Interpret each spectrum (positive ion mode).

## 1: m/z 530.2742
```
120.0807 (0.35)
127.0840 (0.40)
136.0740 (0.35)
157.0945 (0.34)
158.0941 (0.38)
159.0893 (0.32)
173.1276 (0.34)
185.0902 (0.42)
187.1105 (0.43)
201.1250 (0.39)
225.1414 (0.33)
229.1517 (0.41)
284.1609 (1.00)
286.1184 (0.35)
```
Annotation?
Small ions: 120.0807 C8H10N+. Possible markers: 120.0807 (phenylalanine immonium). tR 4.1 min.

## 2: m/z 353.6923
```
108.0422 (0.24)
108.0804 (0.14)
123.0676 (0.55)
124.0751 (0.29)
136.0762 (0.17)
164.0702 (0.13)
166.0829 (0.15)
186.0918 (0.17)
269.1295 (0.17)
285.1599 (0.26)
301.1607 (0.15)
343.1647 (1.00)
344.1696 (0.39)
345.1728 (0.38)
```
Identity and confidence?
Small ions: 136.0762 C8H10NO+, 108.0804 C7H10N+. Possible markers: 136.0762 (tyrosine immonium). tR 4.2 min.

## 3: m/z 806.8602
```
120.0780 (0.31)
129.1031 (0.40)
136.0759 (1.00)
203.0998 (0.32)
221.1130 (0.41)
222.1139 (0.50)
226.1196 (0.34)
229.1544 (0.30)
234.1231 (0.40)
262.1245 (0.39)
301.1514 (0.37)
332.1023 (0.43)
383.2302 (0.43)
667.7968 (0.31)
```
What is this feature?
Small ions: 136.0759 C8H10NO+, 129.1031 C6H13N2O+. Possible markers: 136.0759 (tyrosine immonium). tR 4.4 min.

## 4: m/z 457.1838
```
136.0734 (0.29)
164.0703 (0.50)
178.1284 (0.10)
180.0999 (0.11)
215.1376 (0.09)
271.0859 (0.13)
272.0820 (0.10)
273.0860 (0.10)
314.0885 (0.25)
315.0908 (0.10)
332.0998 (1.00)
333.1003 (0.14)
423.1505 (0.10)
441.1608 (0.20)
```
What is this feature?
Unknown. tR 4.4 min.

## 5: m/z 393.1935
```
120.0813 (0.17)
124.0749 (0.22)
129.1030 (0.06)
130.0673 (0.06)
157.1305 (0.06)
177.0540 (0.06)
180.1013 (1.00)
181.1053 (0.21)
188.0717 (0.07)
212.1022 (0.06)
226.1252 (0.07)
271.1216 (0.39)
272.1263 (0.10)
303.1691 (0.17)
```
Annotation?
Small ions: 129.1030 C6H13N2O+, 120.0813 C8H10N+. Possible markers: 120.0813 (phenylalanine immonium). tR 4.5 min.

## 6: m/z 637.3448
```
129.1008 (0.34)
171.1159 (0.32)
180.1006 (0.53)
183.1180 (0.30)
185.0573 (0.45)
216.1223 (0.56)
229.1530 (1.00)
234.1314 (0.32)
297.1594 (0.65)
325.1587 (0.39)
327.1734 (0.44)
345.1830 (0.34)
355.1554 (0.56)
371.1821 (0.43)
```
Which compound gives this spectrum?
Small ions: 171.1159 C13H15+. tR 4.5 min.

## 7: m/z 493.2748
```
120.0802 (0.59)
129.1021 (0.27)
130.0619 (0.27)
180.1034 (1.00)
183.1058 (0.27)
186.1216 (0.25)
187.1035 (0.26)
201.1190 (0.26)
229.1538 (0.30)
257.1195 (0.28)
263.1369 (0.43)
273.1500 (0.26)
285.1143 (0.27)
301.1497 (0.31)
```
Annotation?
Small ions: 120.0802 C8H10N+. Possible markers: 120.0802 (phenylalanine immonium). tR 4.5 min.

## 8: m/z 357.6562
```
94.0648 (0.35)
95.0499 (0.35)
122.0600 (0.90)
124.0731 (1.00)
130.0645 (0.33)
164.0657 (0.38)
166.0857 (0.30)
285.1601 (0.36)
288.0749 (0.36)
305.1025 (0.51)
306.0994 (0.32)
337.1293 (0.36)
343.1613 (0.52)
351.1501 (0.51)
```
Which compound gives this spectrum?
Small ions: 130.0645 C9H8N+, 95.0499 C6H7O+, 94.0648 C6H8N+. Possible markers: 130.0645 (indole methylene). tR 4.5 min.

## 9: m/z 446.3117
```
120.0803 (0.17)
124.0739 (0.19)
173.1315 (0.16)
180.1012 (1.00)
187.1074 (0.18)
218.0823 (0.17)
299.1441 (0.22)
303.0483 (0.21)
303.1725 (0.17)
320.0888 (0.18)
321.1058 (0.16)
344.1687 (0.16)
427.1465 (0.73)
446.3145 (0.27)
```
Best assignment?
Small ions: 120.0803 C8H10N+. Possible markers: 120.0803 (phenylalanine immonium). tR 4.6 min.

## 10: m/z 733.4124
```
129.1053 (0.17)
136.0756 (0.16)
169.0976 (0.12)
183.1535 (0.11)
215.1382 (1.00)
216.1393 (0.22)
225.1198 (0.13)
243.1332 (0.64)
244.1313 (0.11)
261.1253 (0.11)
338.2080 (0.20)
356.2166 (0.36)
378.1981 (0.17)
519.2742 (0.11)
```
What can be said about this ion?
Likely formula C36H56N6O10 ([M+H]+, ion C36H57N6O10+). Estimated probability 0.83. tR 4.6 min.
Assigned peaks: m/z 519.2742 C21H39N6O9+ | m/z 356.2166 C17H30N3O5+ | m/z 225.1198 C6H17N4O5+ | m/z 215.1382 C10H19N2O3+ | m/z 169.0976 C8H13N2O2+ | m/z 136.0756 C8H10NO+

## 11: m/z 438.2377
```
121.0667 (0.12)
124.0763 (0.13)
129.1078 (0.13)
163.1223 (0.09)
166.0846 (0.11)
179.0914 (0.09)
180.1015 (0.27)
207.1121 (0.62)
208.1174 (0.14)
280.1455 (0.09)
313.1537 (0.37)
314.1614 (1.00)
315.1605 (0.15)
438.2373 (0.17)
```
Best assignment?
Small ions: 163.1223 C10H15N2+, 124.0763 C7H10NO+. tR 4.7 min.

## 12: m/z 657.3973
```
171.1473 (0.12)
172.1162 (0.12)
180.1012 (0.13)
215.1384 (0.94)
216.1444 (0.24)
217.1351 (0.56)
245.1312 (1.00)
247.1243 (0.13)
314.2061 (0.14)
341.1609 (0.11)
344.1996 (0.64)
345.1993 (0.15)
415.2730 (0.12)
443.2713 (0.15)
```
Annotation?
Tentative composition C34H53N6O7+. Estimated probability 0.53. tR 4.7 min.
Assigned peaks: m/z 443.2713 C22H39N2O7+ | m/z 415.2730 C28H35N2O+ | m/z 344.1996 C24H26NO+ | m/z 314.2061 C15H28N3O4+ | m/z 245.1312 C19H17+ | m/z 215.1384 C10H19N2O3+ | m/z 180.1012 C10H14NO2+

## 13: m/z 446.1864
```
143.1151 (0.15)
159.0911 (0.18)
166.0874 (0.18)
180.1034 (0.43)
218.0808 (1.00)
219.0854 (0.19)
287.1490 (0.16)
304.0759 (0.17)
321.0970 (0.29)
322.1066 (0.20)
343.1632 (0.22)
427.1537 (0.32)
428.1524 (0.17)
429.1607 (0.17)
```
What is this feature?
Mass differences fit NH3 to 429.1607. Small ions: 159.0911 C10H11N2+. Possible markers: 159.0911 (tryptophan immonium). tR 4.7 min.

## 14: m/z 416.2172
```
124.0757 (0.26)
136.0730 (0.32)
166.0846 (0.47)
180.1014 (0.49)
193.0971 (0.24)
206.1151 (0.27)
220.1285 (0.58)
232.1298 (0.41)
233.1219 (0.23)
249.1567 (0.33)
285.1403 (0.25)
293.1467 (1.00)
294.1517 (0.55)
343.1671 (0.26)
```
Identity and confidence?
Unknown. tR 4.7 min.

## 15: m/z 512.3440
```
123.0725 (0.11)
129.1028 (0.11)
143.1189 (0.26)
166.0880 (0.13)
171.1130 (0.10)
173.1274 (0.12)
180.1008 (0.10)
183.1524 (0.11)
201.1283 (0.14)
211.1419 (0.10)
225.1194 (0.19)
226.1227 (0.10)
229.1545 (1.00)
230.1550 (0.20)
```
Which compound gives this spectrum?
Small ions: 129.1028 C6H13N2O+. tR 4.8 min.

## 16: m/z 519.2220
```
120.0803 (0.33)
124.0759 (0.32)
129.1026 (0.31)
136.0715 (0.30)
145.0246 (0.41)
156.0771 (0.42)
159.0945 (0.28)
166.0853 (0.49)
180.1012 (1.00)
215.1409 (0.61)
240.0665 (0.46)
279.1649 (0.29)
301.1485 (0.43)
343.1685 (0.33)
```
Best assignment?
Small ions: 129.1026 C6H13N2O+, 124.0759 C7H10NO+, 120.0803 C8H10N+. Possible markers: 120.0803 (phenylalanine immonium). tR 4.9 min.

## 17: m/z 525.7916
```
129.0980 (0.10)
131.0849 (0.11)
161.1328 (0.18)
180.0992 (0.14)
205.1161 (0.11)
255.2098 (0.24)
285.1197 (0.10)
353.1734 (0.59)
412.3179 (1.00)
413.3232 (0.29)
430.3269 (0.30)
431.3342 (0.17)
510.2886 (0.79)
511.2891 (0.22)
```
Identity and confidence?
Small ions: 161.1328 C12H17+, 131.0849 C10H11+. tR 4.9 min.

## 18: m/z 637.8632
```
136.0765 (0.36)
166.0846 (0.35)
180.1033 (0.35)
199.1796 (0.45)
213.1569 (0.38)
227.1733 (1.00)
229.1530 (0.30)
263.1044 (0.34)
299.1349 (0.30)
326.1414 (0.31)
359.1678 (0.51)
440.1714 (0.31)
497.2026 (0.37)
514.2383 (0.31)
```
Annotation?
Small ions: 136.0765 C8H10NO+. Possible markers: 136.0765 (tyrosine immonium). tR 5.0 min.

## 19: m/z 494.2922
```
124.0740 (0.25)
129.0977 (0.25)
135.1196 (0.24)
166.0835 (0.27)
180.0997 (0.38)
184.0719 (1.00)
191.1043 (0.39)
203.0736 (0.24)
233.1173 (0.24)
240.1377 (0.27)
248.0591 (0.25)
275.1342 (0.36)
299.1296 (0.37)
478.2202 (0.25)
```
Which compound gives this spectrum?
Unassigned. tR 5.1 min.

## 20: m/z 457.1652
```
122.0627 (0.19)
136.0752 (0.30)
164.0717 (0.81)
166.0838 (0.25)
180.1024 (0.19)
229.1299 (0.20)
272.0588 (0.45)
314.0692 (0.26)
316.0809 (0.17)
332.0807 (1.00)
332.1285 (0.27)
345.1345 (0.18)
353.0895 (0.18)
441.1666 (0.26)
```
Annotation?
Unassigned. tR 5.1 min.

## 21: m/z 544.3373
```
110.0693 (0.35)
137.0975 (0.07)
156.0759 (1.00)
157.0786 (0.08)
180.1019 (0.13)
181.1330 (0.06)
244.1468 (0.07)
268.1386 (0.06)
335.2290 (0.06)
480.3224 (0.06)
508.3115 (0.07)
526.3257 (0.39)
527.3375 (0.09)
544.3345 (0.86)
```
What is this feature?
Likely formula C30H45N3O6 ([M+H]+, ion C30H46N3O6+). Estimated probability 0.88. tR 5.2 min.
Assigned peaks: m/z 544.3345 precursor | m/z 526.3257 C30H44N3O5+ loss of H2O | m/z 480.3224 C29H42N3O3+ loss of CH2O2 + H2O | m/z 181.1330 C10H17N2O+ | m/z 180.1019 C10H14NO2+ | m/z 156.0759 C6H10N3O2+
Chance of each structure for C30H45N3O6 [M+H]+: CC(CCC(=O)NC(Cc1cnc[nH]1)C(=O)O)C1CCC2C3C(=O)C(O)C4CC(O)CCC4(C)C3CCC12C (in silico), p=0.10 | CC(CCC(=O)NC(Cc1cnc[nH]1)C(=O)O)C1CCC2C3C(O)CC4CC(=O)CCC4(C)C3CC(O)C12C (in silico), p=0.04 | not listed, p=0.86

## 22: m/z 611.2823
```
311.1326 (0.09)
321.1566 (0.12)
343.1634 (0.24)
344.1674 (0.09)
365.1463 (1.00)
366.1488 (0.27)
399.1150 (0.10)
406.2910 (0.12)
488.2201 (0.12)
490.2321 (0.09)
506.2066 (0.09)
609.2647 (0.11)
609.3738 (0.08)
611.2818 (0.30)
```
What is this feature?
Tentatively C=CC1=C(C)C(CC2=NC(=Cc3[nH]c(CC4NC(=O)C(C)=C4CC)c(C)c3CCC(=O)O)C(CCC(=O)O)=C2C)NC1=O (C33H40N4O6, [M+Na]+). Likely class: Tetrapyrroles and derivatives. Another ion of the same compound would help confirm this. Estimated probability 0.52. tR 5.4 min.

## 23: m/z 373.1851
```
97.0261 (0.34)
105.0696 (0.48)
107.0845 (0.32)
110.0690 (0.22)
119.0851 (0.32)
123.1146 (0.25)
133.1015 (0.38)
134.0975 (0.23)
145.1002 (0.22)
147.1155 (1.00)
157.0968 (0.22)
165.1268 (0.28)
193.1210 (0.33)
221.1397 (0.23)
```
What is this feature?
Tentative composition C18H29O8+. tR 5.5 min.

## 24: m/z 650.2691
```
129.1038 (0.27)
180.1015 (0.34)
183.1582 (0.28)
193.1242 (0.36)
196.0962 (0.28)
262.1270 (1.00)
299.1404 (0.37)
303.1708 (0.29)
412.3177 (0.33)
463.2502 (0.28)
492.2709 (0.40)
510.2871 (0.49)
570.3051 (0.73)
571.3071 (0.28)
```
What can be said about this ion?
Mass differences fit HPO3 to 570.3051. tR 5.5 min.

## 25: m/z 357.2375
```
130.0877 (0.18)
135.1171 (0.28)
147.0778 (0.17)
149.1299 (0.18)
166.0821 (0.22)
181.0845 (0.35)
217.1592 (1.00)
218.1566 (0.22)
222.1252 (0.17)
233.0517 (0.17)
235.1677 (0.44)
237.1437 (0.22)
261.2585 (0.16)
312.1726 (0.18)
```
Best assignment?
Tentative composition C18H33N2O5+. This scan alone may not settle the call. tR 5.5 min.

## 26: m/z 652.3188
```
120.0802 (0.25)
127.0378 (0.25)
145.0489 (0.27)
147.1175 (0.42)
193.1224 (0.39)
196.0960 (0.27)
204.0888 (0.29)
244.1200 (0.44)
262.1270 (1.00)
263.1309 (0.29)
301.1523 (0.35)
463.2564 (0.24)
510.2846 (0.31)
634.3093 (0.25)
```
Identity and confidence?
Tentative formulas, best first: C35H46N3O9+ 0.08. Mass differences fit H2O to 634.3093. Small ions: 147.1175 C11H15+, 120.0802 C8H10N+. Possible markers: 120.0802 (phenylalanine immonium). tR 5.6 min.

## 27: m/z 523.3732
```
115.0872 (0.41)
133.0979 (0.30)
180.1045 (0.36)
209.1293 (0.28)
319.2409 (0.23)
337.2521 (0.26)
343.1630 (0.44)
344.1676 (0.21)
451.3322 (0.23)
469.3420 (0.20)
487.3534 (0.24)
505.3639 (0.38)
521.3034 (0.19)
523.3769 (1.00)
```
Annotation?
Composition C29H51N2O6+; not identified further. tR 5.6 min.

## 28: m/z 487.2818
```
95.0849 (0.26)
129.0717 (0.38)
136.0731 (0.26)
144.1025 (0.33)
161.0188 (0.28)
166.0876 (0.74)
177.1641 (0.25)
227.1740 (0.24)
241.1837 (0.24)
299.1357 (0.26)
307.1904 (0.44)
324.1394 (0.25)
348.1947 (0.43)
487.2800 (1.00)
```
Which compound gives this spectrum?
Small ions: 144.1025 C7H14NO2+, 95.0849 C7H11+. tR 5.7 min.

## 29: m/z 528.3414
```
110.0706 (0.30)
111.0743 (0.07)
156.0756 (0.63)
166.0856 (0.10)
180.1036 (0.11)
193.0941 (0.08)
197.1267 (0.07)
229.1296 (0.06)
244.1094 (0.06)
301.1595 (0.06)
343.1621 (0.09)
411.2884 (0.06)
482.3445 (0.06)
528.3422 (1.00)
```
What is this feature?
Small ions: 110.0706 C5H8N3+. Possible markers: 110.0706 (histidine immonium). tR 5.8 min.

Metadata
Organisms in the study include: Homo sapiens, Rattus norvegicus
MS platform: maXis
Preparation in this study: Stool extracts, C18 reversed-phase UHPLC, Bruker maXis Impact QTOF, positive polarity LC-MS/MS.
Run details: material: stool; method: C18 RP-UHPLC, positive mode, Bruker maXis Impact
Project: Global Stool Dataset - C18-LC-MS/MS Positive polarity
Keywords: Stool
